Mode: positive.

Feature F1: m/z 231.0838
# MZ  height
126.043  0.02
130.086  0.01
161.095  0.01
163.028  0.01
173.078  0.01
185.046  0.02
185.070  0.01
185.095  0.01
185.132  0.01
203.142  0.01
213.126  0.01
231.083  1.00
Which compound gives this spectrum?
Tentative composition C8H16NaO6+. A better scan would help confirm this. Eluted at 1.6 min.

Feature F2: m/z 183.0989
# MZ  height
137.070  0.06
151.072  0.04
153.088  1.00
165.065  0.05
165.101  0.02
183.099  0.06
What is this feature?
Neutral losses: CH2O to 153.088. By mass alone: 137.070 C7H9N2O+. Tentative formulas, best first: C6H11N6O+, score 0.47; C8H16NaO3+, score 0.12. Eluted at 1.6 min.

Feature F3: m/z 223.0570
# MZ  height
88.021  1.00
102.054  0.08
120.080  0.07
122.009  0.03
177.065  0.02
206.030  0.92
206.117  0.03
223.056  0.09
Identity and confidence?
Tentatively 2-amino-4-(dimethylcarbamothioylsulfanyl)butanoic acid, CN(C)C(=S)SCCC(N)C(=O)O (C7H14N2O2S2, [M+H]+). Eluted at 1.8 min.
Structure candidates for C7H14N2O2S2 [M+H]+, most likely first: 2-amino-4-(dimethylcarbamothioylsulfanyl)butanoic acid, CN(C)C(=S)SCCC(N)C(=O)O 54%; other 46%
Fragment ions: 88.021 C3H6NS+; 102.054 C4H8NO2+; 206.030 C7H12NO2S2+ (loss of NH3); 223.056 C7H15N2O2S2+ (precursor)

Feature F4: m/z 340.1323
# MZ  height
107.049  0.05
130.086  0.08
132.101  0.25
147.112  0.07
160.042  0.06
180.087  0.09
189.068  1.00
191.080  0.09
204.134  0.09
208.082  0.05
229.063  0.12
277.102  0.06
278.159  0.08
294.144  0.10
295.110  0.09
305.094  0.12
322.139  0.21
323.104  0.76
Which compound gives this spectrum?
Tentatively CC1(C)SC(CNC(=O)C(N)c2ccc(O)cc2)NC1C(=O)O (C15H21N3O4S, [M+H]+). Likely class: Carboxylic acids and derivatives. Eluted at 1.8 min.
Structure candidates for C15H21N3O4S [M+H]+, most likely first: CC1(C)SC(CNC(=O)C(N)c2ccc(O)cc2)NC1C(=O)O 68%; other 32%
Fragment ions: 107.049 C7H7O+; 130.086 C6H12NO2+; 132.101 C6H14NO2+; 147.112 C6H15N2O2+; 160.042 C6H10NO2S+; 189.068 C7H13N2O2S+; 191.080 C10H11N2O2+; 204.134 C8H18N3O3+; 229.063 C9H13N2O3S+; 294.144 C14H20N3O4+ (loss of CH2S); 295.110 C14H19N2O3S+ (loss of CH3NO); 305.094 C15H17N2O3S+ (loss of H2O + NH3); 323.104 C15H19N2O4S+ (loss of NH3)

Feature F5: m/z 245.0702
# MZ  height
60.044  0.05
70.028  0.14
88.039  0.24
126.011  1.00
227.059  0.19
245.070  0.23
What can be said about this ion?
Tentatively CON=C(C(=O)NCCO)c1csc(N)n1 (C8H12N4O3S, [M+H]+). Eluted at 1.9 min.
Structure candidates for C8H12N4O3S [M+H]+, most likely first: CON=C(C(=O)NCCO)c1csc(N)n1 53%; other 47%
Fragment ions: 60.044 C2H6NO+; 70.028 C3H4NO+; 88.039 C3H6NO2+; 126.011 C4H4N3S+; 227.059 C8H11N4O2S+ (loss of H2O); 245.070 C8H13N4O3S+ (precursor)

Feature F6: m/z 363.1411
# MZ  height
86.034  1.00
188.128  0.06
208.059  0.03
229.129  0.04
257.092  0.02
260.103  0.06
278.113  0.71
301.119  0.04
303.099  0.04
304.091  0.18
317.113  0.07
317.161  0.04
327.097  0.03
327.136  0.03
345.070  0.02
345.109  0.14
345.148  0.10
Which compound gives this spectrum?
Tentative composition C12H28O10P+. A better scan would help confirm this. Eluted at 1.9 min.

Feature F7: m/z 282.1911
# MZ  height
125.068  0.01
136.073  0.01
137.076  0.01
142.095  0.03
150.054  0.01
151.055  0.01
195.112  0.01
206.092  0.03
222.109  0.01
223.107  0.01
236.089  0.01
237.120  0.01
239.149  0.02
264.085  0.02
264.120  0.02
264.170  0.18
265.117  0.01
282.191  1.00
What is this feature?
Tentative composition C12H28NO6+. This ion alone may not settle the call. Eluted at 1.9 min.

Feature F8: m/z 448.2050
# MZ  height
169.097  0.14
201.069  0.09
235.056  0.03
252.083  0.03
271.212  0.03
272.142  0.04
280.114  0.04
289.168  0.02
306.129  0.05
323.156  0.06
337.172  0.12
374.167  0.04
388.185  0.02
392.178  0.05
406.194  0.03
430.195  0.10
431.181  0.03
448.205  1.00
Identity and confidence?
By mass alone: 169.097 C8H13N2O2+. Eluted at 2.0 min.

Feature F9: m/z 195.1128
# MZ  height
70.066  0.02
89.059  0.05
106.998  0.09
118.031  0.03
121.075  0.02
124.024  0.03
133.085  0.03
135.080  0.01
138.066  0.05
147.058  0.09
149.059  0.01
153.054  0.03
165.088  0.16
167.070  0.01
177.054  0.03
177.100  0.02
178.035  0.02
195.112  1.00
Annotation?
Tentative composition C10H15N2O2+. A better scan would help confirm this. Eluted at 2.1 min.

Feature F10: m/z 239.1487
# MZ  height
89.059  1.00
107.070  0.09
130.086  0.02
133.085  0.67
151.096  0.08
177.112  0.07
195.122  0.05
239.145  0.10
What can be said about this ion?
Tentatively pentaethylene glycol, OCCOCCOCCOCCOCCO (C10H22O6, [M+H]+). Eluted at 2.2 min.
Structure candidates for C10H22O6 [M+H]+, most likely first: pentaethylene glycol, OCCOCCOCCOCCOCCO 61%; other 39%
Fragment ions: 89.059 C4H9O2+; 107.070 C4H11O3+; 133.085 C6H13O3+; 151.096 C6H15O4+ (loss of C4H8O2); 177.112 C8H17O4+ (loss of C2H6O2); 195.122 C8H19O5+ (loss of C2H4O); 239.145 C10H23O6+ (precursor)

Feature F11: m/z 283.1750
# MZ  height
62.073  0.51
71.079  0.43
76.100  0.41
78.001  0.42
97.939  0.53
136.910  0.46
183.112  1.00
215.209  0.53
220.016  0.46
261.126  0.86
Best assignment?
The ion is C12H27O7+. A better scan would help confirm this. Eluted at 2.2 min.

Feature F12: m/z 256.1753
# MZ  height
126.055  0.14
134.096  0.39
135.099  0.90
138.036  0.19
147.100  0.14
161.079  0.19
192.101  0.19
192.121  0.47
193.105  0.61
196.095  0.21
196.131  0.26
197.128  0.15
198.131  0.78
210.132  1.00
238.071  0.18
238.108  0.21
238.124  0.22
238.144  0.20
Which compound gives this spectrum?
Tentative composition C10H26NO6+. This ion alone may not settle the call. Eluted at 2.2 min.

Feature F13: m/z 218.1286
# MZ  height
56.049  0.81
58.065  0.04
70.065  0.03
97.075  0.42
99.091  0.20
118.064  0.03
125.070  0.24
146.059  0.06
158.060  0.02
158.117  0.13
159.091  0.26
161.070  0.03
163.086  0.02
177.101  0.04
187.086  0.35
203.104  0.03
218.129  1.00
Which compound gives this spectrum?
Likely Noramidopyrine, CNc1c(C)n(C)n(-c2ccccc2)c1=O (C12H15N3O, [M+H]+). Eluted at 2.2 min.
Structure candidates for C12H15N3O [M+H]+, most likely first: Noramidopyrine, CNc1c(C)n(C)n(-c2ccccc2)c1=O 80%; other 20%
Fragment ions: 56.049 C3H6N+; 58.065 C3H8N+; 70.065 C4H8N+; 97.075 C5H9N2+; 99.091 C5H11N2+; 125.070 C6H9N2O+ (loss of C6H7N); 146.059 C9H8NO+ (loss of C3H8N2); 159.091 C10H11N2+ (loss of C2H5NO); 177.101 C10H13N2O+ (loss of C2H3N); 187.086 C11H11N2O+ (loss of CH5N); 218.129 C12H16N3O+ (precursor)

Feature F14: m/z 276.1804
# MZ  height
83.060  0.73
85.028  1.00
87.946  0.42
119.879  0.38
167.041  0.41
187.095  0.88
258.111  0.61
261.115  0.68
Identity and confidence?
Tentative composition C13H26NO5+. Eluted at 2.3 min.

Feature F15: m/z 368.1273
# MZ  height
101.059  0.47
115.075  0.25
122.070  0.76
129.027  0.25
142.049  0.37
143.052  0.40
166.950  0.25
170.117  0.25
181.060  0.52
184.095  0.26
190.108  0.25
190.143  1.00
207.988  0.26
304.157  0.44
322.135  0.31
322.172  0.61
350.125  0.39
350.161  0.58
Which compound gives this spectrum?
The ion is C16H22N3O5S+. A better scan would help confirm this. Eluted at 2.3 min.

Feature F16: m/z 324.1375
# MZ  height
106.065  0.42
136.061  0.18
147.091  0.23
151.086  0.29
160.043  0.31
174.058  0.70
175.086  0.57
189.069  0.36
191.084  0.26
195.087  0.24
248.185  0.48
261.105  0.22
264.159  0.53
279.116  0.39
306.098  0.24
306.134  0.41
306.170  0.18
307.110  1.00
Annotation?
[M+H]+ of C15H21N3O3S; a weak lead is CC1(C)SC(CNC(=O)C(N)c2ccccc2)NC1C(=O)O or something close to it. Eluted at 2.3 min.
Structure candidates for C15H21N3O3S [M+H]+, most likely first: CC1(C)SC(CNC(=O)C(N)c2ccccc2)NC1C(=O)O 41%; other 59%
Fragment ions: 106.065 C7H8N+; 147.091 C9H11N2+; 151.086 C8H11N2O+; 160.043 C6H10NO2S+; 174.058 C7H12NO2S+; 175.086 C10H11N2O+; 189.069 C7H13N2O2S+; 191.084 C7H15N2O2S+; 195.087 C10H13NO3+•; 261.105 C14H17N2OS+ (loss of CH5NO2); 264.159 C15H22NO3+ (loss of N2S); 307.110 C15H19N2O3S+ (loss of NH3)

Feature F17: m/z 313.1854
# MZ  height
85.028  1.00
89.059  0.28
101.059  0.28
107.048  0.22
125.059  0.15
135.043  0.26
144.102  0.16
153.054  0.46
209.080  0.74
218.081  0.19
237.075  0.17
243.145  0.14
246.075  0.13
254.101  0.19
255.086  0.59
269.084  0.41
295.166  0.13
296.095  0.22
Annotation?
By mass alone: 144.102 C7H14NO2+, 107.048 C7H7O+, 101.059 C5H9O2+, 89.059 C4H9O2+, 85.028 C4H5O2+. Possible markers: 89.059 (polyethylene glycol unit). Eluted at 2.4 min.

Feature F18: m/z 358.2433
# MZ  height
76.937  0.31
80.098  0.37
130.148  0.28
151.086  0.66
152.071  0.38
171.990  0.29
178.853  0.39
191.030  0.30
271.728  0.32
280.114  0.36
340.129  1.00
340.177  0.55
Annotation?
Tentative composition C15H36NO8+. A better scan would help confirm this. Eluted at 2.4 min.

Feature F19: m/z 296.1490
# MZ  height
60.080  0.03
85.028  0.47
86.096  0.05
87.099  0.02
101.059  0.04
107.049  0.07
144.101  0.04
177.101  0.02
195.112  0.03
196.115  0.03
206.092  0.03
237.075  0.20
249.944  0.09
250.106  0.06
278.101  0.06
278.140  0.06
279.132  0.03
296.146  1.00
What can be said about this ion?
Neutral losses: C2H6O to 250.106, C3H9N to 237.075. Tentative formulas, best first: C15H22NO5+, score 0.94. Top candidate: [M+H]+ of C15H21NO5. Under C15H22NO5+: main product ions: 250.106 C13H16NO4+, 237.075 C12H13O5+, 144.101 C7H14NO2+, 107.049 C7H7O+, 101.059 C5H9O2+, 86.096 C5H12N+, 85.028 C4H5O2+, 60.080 C3H10N+. Eluted at 2.4 min.

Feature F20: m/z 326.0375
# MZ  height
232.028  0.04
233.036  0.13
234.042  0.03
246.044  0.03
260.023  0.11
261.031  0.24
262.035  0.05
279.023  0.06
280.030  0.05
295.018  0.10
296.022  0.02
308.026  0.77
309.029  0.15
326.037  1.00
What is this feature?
Likely Urothion, CSc1c(C(O)CO)sc2nc3nc(N)[nH]c(=O)c3nc12 (C11H11N5O3S2, [M+H]+). Eluted at 2.4 min.
Structure candidates for C11H11N5O3S2 [M+H]+, most likely first: Urothion, CSc1c(C(O)CO)sc2nc3nc(N)[nH]c(=O)c3nc12 77%; other 23%
Fragment ions: 232.028 C9H6N5OS+ (loss of C2H6O2S); 260.023 C10H6N5O2S+ (loss of CH6OS); 261.031 C10H7N5O2S+•; 280.030 C10H10N5OS2+ (loss of CH2O2); 295.018 C10H9N5O2S2+•; 308.026 C11H10N5O2S2+ (loss of H2O); 326.037 C11H12N5O3S2+ (precursor)

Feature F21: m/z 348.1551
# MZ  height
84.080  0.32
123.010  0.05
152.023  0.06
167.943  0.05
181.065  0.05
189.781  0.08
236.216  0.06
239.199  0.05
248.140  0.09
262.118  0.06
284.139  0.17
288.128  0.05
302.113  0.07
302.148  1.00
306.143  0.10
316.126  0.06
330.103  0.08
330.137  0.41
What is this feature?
Neutral losses: CH2O2 to 302.148, CH2O2 + H2O to 284.139. By mass alone: 84.080 C5H10N+. Possible markers: 84.080 (lysine or pipecolate immonium). Eluted at 2.4 min.

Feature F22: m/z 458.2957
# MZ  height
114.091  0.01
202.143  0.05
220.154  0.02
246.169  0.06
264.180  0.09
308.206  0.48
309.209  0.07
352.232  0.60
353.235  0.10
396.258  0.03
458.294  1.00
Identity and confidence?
Ion C20H44NO10+, likely [M+H]+ of C20H43NO10; structure open. Eluted at 2.5 min.
Structure candidates for C20H43NO10 [M+H]+, most likely first: OCCOCCOCCOCCN(CCOCCOCCO)CCOCCOCCO (in silico) 15%; OCCOCCOCCOCCN(CCOCCO)CCOCCOCCOCCO (in silico) 3%; other 82%
Fragment ions: 202.143 C10H20NO3+; 246.169 C12H24NO4+; 264.180 C12H26NO5+; 308.206 C14H30NO6+; 352.232 C16H34NO7+; 396.258 C18H38NO8+ (loss of C2H6O2); 458.294 C20H44NO10+ (precursor)

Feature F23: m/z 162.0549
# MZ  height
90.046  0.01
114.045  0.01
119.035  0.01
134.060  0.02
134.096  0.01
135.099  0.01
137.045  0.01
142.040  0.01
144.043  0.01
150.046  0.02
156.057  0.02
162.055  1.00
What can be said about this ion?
Tentative composition C9H8NO2+. Eluted at 2.5 min.

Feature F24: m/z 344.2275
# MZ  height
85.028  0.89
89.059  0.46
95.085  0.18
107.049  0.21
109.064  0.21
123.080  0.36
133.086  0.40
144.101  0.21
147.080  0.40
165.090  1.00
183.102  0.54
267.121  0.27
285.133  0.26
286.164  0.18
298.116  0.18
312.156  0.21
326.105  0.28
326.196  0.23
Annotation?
Tentative composition C14H34NO8+. A better scan would help confirm this. Eluted at 2.5 min.
Fragment ions: 85.028 C4H5O2+; 89.059 C4H9O2+; 95.085 C7H11+; 107.049 C7H7O+; 109.064 C7H9O+; 123.080 C8H11O+; 133.086 C6H13O3+; 147.080 C10H11O+; 165.090 C10H13O2+; 183.102 C10H15O3+

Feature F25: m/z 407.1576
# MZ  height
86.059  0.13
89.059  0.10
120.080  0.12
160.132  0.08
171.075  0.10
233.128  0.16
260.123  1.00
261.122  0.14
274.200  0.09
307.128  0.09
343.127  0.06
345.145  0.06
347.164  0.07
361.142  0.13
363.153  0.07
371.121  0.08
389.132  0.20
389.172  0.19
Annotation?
By mass alone: 171.075 C7H11N2O3+, 160.132 C8H18NO2+, 120.080 C8H10N+, 89.059 C4H9O2+, 86.059 C4H8NO+. Eluted at 2.6 min.

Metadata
Source given for the study: environmental samples
MS platform: LTQ Orbitrap Elite
Run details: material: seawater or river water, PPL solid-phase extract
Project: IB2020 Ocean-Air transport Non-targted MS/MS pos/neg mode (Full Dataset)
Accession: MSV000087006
